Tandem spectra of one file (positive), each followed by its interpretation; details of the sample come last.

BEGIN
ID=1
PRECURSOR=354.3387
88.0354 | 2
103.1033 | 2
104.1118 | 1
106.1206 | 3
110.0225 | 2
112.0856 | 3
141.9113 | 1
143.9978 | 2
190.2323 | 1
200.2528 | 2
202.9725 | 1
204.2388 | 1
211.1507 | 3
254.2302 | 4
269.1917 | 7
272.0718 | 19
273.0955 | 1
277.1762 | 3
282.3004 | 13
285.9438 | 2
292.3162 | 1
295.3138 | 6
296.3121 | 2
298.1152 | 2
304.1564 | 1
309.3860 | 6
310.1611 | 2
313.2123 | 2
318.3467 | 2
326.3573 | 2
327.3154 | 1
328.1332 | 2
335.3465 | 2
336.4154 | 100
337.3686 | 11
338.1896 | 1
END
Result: Best ion formula, uncertain: C22H44NO2+. A better scan would help confirm this. Some main peaks are unassigned, so the spectrum may be mixed. Eluted at 1859 s.

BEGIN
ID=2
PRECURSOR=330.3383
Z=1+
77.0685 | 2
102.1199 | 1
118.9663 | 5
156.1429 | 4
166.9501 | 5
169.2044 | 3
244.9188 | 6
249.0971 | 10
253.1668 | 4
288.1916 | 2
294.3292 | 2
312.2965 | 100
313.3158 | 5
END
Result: Best ion formula, uncertain: C20H44NO2+. Some main peaks are unassigned, so the spectrum may be mixed. Eluted at 1865 s.

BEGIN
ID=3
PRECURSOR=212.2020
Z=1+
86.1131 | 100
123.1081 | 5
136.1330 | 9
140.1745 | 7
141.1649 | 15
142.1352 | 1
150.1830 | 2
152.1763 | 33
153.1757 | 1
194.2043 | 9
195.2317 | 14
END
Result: Best ion formula, uncertain: C13H26NO+. Some main peaks are unassigned, so the spectrum may be mixed. Eluted at 1865 s.

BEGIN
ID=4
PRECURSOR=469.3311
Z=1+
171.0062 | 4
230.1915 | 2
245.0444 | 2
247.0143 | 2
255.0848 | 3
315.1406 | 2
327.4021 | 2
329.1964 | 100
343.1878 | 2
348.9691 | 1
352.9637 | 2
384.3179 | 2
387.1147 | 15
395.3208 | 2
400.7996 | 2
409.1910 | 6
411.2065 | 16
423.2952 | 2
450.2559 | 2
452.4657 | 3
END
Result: Best ion formula, uncertain: C28H46NaO4+. A better scan would help confirm this. Some main peaks are unassigned, so the spectrum may be mixed. Eluted at 1867 s.

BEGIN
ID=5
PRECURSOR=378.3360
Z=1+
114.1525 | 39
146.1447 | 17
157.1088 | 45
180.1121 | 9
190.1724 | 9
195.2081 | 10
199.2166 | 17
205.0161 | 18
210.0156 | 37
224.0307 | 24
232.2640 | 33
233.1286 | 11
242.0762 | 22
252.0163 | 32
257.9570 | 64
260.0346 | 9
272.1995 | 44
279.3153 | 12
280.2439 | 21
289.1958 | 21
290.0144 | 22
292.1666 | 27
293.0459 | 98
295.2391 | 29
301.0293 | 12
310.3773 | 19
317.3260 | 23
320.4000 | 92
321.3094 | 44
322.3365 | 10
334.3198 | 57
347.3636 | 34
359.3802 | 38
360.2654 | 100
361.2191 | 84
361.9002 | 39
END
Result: Ion formula C22H45NNaO2+; adduct and structure open. This ion alone may not settle the call. Some main peaks are unassigned, so the spectrum may be mixed. Eluted at 1867 s.

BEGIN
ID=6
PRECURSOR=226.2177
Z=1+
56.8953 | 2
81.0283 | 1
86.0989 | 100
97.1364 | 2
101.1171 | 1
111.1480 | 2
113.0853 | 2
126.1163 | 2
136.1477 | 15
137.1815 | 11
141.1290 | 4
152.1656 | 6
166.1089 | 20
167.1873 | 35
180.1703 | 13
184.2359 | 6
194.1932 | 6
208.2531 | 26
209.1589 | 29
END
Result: Best ion formula, uncertain: C14H28NO+. A better scan would help confirm this. Some main peaks are unassigned, so the spectrum may be mixed. Eluted at 1868 s.

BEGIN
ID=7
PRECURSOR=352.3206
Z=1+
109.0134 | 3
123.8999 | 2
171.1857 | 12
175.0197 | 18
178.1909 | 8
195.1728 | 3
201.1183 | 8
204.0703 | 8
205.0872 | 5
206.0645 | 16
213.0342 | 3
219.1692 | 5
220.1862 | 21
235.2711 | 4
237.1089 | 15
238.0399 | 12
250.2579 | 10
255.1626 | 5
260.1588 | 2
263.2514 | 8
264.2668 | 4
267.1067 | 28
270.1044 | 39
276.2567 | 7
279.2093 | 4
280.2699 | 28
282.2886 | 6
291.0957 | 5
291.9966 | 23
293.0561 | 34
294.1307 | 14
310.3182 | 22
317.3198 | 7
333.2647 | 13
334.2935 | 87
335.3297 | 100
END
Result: Best ion formula, uncertain: C20H43NNaO2+. This ion alone may not settle the call. Some main peaks are unassigned, so the spectrum may be mixed. Eluted at 1870 s.

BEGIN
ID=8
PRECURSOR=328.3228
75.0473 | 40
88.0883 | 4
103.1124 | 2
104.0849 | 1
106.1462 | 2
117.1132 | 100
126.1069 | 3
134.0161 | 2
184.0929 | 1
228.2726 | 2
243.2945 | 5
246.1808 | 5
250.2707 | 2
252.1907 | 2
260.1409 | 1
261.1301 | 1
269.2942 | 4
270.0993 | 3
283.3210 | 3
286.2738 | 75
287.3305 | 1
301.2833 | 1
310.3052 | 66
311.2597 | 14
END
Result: Best ion formula, uncertain: C20H42NO2+. Some main peaks are unassigned, so the spectrum may be mixed. Eluted at 1873 s.

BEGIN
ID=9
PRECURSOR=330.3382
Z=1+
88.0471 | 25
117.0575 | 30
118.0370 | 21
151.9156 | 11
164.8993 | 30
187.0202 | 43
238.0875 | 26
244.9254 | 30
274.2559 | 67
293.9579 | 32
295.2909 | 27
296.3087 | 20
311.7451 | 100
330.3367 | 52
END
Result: Best ion formula, uncertain: C20H44NO2+. Some main peaks are unassigned, so the spectrum may be mixed. Eluted at 1874 s.

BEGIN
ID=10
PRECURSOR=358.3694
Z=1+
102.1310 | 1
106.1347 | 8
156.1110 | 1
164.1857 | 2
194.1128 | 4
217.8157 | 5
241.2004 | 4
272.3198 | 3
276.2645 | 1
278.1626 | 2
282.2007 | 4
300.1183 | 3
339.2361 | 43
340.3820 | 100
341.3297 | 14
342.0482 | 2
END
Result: Ion formula C22H48NO2+; adduct and structure open. A better scan would help confirm this. Eluted at 1874 s.

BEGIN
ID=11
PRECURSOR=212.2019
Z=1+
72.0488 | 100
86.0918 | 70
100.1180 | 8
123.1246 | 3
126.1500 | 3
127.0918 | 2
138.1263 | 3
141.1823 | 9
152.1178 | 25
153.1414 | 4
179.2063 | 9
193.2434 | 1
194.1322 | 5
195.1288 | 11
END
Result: Best ion formula, uncertain: C13H26NO+. A better scan would help confirm this. Some main peaks are unassigned, so the spectrum may be mixed. Eluted at 1875 s.

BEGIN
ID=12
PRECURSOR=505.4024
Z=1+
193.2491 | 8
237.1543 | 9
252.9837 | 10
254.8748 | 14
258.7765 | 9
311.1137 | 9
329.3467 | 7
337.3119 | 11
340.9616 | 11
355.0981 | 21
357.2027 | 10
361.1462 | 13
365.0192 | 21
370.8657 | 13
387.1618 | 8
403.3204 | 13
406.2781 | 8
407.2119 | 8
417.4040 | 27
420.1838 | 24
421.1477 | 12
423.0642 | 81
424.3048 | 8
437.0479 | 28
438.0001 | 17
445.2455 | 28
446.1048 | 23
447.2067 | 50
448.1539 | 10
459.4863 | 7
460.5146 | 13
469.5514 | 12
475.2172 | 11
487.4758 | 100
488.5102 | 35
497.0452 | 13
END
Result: Best ion formula, uncertain: C30H53N2O4+. A better scan would help confirm this. Some main peaks are unassigned, so the spectrum may be mixed. Eluted at 1875 s.

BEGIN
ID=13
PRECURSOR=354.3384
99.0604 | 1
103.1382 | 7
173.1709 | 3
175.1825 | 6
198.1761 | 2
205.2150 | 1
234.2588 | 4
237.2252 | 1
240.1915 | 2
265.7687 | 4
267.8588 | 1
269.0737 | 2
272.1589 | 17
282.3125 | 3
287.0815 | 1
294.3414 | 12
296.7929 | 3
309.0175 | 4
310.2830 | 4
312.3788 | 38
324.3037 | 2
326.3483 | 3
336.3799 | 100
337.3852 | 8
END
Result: Best ion formula, uncertain: C22H44NO2+. A better scan would help confirm this. Some main peaks are unassigned, so the spectrum may be mixed. Eluted at 1878 s.

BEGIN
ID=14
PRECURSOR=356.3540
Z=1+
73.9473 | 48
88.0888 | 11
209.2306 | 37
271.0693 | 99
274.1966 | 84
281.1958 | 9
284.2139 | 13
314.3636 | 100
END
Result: Ion formula C22H46NO2+; adduct and structure open. Some main peaks are unassigned, so the spectrum may be mixed. Eluted at 1879 s.

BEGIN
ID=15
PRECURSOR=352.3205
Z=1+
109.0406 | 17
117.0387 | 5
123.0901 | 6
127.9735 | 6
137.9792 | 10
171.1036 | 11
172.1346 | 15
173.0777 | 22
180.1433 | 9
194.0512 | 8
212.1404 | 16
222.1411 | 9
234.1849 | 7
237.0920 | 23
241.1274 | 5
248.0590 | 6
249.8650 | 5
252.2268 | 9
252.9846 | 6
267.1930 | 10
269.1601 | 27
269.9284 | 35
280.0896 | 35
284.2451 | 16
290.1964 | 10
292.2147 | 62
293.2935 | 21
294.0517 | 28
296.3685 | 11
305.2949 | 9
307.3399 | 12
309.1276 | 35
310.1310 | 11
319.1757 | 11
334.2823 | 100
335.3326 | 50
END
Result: Best ion formula, uncertain: C20H43NNaO2+. This ion alone may not settle the call. Some main peaks are unassigned, so the spectrum may be mixed. Eluted at 1879 s.

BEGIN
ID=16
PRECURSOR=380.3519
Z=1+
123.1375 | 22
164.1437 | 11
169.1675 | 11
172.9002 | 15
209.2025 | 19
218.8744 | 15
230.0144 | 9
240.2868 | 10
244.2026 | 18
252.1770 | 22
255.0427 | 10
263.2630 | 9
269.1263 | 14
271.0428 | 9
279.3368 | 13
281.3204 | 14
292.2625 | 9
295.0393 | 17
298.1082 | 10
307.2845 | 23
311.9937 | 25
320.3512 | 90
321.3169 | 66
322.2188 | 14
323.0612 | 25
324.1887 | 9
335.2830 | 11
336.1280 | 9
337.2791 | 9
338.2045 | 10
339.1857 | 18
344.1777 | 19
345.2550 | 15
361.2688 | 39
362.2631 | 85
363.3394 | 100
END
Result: Best ion formula, uncertain: C22H47NNaO2+. This ion alone may not settle the call. Eluted at 1881 s.

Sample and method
Sample origin: Homo sapiens
Mass spectrometer: LTQ Orbitrap Velos
Preparation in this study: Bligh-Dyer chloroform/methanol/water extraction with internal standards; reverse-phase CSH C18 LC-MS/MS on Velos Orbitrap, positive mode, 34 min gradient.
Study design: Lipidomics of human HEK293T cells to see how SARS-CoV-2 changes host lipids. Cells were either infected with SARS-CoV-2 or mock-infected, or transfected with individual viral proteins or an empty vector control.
Strain: HEK293T
Treatment: viral protein orf10 plasmid
Time: 48 h
Material: cells
Dataset: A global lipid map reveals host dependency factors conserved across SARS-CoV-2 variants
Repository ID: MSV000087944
